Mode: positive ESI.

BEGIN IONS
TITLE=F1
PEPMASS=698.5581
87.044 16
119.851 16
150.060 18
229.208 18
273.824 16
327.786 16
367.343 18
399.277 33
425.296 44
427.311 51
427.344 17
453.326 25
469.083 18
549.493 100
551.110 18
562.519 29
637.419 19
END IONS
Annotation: Ion formula probably C40H76NO8+. This scan alone may not settle the call. RT 8.0 min. Collision energy 35.

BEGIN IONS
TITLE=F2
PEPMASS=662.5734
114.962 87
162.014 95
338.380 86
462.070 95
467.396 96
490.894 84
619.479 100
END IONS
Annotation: Ion formula C41H76NO5+; adduct and structure open. This scan alone may not settle the call. Some main peaks are unassigned, so the spectrum may be mixed. RT 8.0 min. Collision energy 35.

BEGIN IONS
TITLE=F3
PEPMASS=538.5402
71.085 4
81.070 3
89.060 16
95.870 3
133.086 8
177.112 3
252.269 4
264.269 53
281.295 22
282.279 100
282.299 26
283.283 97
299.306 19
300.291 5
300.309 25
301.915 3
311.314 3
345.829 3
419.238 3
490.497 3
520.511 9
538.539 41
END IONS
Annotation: [M+H]+ of C34H68N2O2; a weak lead is N-[2-(hexadecanoylamino)ethyl]hexadecanamide, CCCCCCCCCCCCCCCC(=O)NCCNC(=O)CCCCCCCCCCCCCCC or something close to it. What was isolated is the M+1 isotope of that ion. The spectrum may be mixed. RT 8.0 min. Collision energy 35.

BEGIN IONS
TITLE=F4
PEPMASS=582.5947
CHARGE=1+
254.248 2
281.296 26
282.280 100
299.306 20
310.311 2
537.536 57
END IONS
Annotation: [M+NH4]+ of C36H72N2O2; a weak lead is N-[2-(hexadecanoylamino)ethyl]octadecanamide, CCCCCCCCCCCCCCCCCC(=O)NCCNC(=O)CCCCCCCCCCCCCCC or something close to it. RT 8.1 min. Collision energy 35.
Assigned peaks: 537.536 = C34H69N2O2+ (loss of C2H7N); 299.306 = C18H39N2O+; 282.280 = C18H36NO+; 281.296 = C18H37N2+
Candidates for C36H72N2O2 [M+NH4]+, with the chance of each: N-[2-(hexadecanoylamino)ethyl]octadecanamide, CCCCCCCCCCCCCCCCCC(=O)NCCNC(=O)CCCCCCCCCCCCCCC 0.64; something else 0.36

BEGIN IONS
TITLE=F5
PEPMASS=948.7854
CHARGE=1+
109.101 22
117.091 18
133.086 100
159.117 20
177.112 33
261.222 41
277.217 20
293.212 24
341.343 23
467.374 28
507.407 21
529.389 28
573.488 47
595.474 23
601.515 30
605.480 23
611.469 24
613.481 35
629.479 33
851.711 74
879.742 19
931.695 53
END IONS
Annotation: By mass alone: 159.117 C12H15+, 117.091 C6H13O2+, 109.101 C8H13+. RT 8.1 min. Collision energy 35.

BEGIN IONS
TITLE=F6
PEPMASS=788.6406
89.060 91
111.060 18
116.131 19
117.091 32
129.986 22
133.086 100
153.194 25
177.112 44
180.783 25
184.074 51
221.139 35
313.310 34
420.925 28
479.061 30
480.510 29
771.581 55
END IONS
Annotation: By mass alone: 117.091 C6H13O2+, 89.060 C4H9O2+. Commonly read as 89.060 (polyethylene glycol unit), though other structures fit. RT 8.1 min. Collision energy 35.

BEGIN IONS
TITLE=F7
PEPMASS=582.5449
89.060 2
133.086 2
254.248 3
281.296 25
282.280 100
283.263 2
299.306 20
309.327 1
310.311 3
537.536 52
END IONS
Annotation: Ion formula probably C36H72NO4+. The spectrum may be mixed. RT 8.1 min. Collision energy 35.
Assigned peaks: 282.280 = C18H36NO+

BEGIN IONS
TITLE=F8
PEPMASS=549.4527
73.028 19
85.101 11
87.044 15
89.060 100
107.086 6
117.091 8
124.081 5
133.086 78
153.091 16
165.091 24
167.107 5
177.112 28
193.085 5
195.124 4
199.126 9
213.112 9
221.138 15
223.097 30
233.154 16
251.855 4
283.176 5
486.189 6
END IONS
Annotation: By mass alone: 117.091 C6H13O2+, 107.086 C8H11+, 89.060 C4H9O2+, 87.044 C4H7O2+, 85.101 C6H13+, 73.028 C3H5O2+. Commonly read as 89.060 (polyethylene glycol unit), though other structures fit. The spectrum may be mixed. RT 8.1 min. Collision energy 35.

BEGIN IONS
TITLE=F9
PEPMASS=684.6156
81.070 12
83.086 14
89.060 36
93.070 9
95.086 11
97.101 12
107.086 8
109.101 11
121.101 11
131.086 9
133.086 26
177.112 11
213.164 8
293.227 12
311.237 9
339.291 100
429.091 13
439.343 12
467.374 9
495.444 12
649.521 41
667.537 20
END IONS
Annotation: Ion C41H82NO6+, likely [M+NH4]+ of C41H78O6; structure open. This scan alone may not settle the call. The spectrum may be mixed. RT 8.1 min. Collision energy 35.
Assigned peaks: 339.291 = C21H39O3+; 311.237 = C22H31O+; 293.227 = C22H29+; 213.164 = C16H21+; 131.086 = C10H11+; 121.101 = C9H13+; 109.101 = C8H13+; 107.086 = C8H11+; 97.101 = C7H13+; 95.086 = C7H11+; 93.070 = C7H9+; 83.086 = C6H11+; 81.070 = C6H9+

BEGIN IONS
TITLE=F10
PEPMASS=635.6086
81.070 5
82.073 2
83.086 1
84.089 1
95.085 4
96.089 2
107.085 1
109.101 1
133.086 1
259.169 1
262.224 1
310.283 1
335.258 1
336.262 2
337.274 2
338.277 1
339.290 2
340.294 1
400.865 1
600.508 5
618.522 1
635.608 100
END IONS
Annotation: By mass alone: 109.101 C8H13+, 107.085 C8H11+, 95.085 C7H11+, 83.086 C6H11+, 81.070 C6H9+. RT 8.1 min. Collision energy 35.

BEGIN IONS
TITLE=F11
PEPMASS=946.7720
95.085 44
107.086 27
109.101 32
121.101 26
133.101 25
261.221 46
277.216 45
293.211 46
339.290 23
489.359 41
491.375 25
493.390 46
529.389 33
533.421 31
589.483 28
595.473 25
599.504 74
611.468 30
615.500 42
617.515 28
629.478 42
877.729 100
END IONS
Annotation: Ion formula probably C57H104NO9+. RT 8.1 min. Collision energy 35.
Assigned peaks: 629.478 = C39H65O6+; 617.515 = C39H69O5+; 615.500 = C39H67O5+; 599.504 = C39H67O4+; 589.483 = C37H65O5+; 533.421 = C33H57O5+; 529.389 = C33H53O5+; 493.390 = C30H53O5+; 491.375 = C33H49NO2+•; 489.359 = C30H49O5+; 339.290 = C21H39O3+; 293.211 = C18H29O3+; 277.216 = C18H29O2+; 261.221 = C18H29O+; 121.101 = C9H13+; 109.101 = C8H13+; 107.086 = C8H11+; 95.085 = C7H11+

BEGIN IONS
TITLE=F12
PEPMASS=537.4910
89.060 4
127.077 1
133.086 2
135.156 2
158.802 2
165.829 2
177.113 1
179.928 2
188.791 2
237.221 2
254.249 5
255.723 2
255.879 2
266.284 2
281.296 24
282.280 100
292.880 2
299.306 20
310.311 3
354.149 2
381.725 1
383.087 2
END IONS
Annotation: Ion formula probably C34H65O4+. This scan alone may not settle the call. Some main peaks are unassigned, so the spectrum may be mixed. The spectrum may be mixed. RT 8.1 min. Collision energy 35.

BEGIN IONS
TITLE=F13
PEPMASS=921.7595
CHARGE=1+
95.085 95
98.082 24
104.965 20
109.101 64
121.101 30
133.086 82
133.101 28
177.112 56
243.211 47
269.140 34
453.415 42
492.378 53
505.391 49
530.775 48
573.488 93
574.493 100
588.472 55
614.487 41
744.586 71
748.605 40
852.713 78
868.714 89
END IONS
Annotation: Ion formula probably C55H102NO9+. What was isolated is the M+1 isotope of that ion. RT 8.1 min. Collision energy 35.

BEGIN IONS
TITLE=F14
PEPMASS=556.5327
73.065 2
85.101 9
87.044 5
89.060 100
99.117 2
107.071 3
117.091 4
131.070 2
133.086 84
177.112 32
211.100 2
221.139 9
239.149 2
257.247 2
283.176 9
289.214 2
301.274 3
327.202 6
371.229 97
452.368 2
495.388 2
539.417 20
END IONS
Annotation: Ion formula probably C34H70NO4+. RT 8.1 min. Collision energy 35.
Assigned peaks: 87.044 = C4H7O2+; 85.101 = C6H13+

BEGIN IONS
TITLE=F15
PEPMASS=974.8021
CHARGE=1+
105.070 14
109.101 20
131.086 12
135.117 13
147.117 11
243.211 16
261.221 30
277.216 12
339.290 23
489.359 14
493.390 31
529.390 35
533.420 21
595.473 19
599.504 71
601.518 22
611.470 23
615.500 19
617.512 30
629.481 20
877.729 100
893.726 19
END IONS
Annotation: By mass alone: 147.117 C11H15+, 135.117 C10H15+, 131.086 C10H11+, 109.101 C8H13+, 105.070 C8H9+. RT 8.1 min. Collision energy 35.

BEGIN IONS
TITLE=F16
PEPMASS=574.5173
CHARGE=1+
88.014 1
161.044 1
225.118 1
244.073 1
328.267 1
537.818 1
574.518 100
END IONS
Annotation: Ion formula C35H69NNaO3+; adduct and structure open. This ion alone may not settle the call. RT 8.2 min. Collision energy 35.

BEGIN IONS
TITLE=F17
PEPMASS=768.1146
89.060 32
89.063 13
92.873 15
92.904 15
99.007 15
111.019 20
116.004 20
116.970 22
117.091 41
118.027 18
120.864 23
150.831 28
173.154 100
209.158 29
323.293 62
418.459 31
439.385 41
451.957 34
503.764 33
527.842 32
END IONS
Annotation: By mass alone: 173.154 C10H21O2+, 117.091 C6H13O2+, 111.019 C4H3N2O2+, 89.060 C4H9O2+. Commonly read as 89.060 (polyethylene glycol unit), though other structures fit. The spectrum may be mixed. RT 8.2 min. Collision energy 35.

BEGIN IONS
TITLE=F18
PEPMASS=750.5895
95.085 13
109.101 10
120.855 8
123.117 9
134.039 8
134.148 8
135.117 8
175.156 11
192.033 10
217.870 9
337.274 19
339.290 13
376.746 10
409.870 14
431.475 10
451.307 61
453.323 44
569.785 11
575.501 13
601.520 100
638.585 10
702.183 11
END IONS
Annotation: Ion formula probably C44H80NO8+. RT 8.2 min. Collision energy 35.
Assigned peaks: 601.520 = C39H69O4+ (loss of C5H11NO4); 453.323 = C26H45O6+; 451.307 = C26H43O6+; 339.290 = C21H39O3+; 337.274 = C21H37O3+; 135.117 = C10H15+; 123.117 = C9H15+; 109.101 = C8H13+; 95.085 = C7H11+

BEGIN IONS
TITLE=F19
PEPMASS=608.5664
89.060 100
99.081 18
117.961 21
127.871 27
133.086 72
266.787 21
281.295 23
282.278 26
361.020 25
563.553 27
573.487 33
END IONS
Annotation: By mass alone: 99.081 C6H11O+, 89.060 C4H9O2+. Commonly read as 89.060 (polyethylene glycol unit), though other structures fit. RT 8.2 min. Collision energy 35.

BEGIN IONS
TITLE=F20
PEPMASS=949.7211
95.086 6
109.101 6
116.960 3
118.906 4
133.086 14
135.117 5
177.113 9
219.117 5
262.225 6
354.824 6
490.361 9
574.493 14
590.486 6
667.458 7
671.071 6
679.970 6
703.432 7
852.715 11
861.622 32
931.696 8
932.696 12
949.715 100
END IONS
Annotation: By mass alone: 135.117 C10H15+, 109.101 C8H13+, 95.086 C7H11+. The spectrum may be mixed. RT 8.2 min. Collision energy 35.

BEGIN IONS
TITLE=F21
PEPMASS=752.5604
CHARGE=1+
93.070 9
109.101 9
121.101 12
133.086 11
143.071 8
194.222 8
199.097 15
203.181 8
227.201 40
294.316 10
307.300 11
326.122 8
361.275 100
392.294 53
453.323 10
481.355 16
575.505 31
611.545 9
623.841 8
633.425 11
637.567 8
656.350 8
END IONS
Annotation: Tentatively the lipid PE O-38:5 (C43H78NO7P, [M+H]+). RT 8.2 min. Collision energy 35.
Assigned peaks: 637.567 = C40H78O3P+ (loss of C3HNO4); 575.505 = C37H67O4+ (loss of C6H12NO3P); 361.275 = C23H37O3+; 307.300 = C21H39O+; 294.316 = C20H40N+; 227.201 = C14H27O2+; 199.097 = C10H15O4+; 143.071 = C7H11O3+; 121.101 = C9H13+; 109.101 = C8H13+; 93.070 = C7H9+

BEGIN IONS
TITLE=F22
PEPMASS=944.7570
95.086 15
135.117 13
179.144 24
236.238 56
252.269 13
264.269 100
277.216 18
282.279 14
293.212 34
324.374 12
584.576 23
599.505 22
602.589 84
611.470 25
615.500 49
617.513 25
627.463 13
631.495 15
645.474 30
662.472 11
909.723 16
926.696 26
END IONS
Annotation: Ion formula probably C57H102NO9+. This scan alone may not settle the call. RT 8.2 min. Collision energy 35.
Assigned peaks: 645.474 = C39H65O7+; 631.495 = C39H67O6+; 627.463 = C39H63O6+; 617.513 = C39H69O5+; 615.500 = C39H67O5+; 611.470 = C39H63O5+; 602.589 = C40H76NO2+; 599.505 = C39H67O4+; 584.576 = C40H74NO+; 293.212 = C18H29O3+; 282.279 = C18H36NO+; 277.216 = C18H29O2+; 264.269 = C18H34N+; 252.269 = C17H34N+; 236.238 = C16H30N+; 179.144 = C12H19O+; 135.117 = C10H15+; 95.086 = C7H11+

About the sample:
Organism or sample type: Homo sapiens
MS platform: Obitrap ID-X Tribrid
Clinical group: deceased body donor
Method: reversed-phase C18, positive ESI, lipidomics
Time: 2-10 days (fresh, pre-placement)
Material: tibial bone
Decomposition stage: Fresh
Data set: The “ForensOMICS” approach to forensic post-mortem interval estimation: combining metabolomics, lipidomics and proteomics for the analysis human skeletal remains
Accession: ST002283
